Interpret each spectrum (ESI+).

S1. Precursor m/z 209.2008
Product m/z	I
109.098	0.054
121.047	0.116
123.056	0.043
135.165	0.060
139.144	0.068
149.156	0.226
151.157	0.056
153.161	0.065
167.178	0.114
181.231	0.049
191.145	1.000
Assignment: Ion formula C13H25N2+; adduct and structure open. A better scan would help confirm this. Much of the strong signal is not assigned to this ion. Retention 16.9 min.

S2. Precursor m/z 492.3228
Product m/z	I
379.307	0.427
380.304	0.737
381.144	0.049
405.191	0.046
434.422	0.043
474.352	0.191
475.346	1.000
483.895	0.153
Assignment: Ion formula probably C28H47NO4P+. Another ion of the same compound would help confirm this. Much of the strong signal is not assigned to this ion. Retention 16.8 min.

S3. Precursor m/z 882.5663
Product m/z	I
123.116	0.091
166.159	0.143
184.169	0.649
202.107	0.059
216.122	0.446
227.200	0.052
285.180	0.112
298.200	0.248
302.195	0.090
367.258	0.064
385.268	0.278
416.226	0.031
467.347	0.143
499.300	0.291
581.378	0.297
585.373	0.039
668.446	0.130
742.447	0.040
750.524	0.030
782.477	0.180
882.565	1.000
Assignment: Low-mass fragments fit 166.159 C11H20N+, 123.116 C9H15+. Retention 16.7 min.

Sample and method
Sample origin: Homo sapiens
Mass spectrometer: LTQ Orbitrap Velos
This injection: material: primary lung fibroblasts; treatment: mock infection (control); method: lipidomics LC-MS/MS, HSST3 column, positive mode; time: 0 h
Data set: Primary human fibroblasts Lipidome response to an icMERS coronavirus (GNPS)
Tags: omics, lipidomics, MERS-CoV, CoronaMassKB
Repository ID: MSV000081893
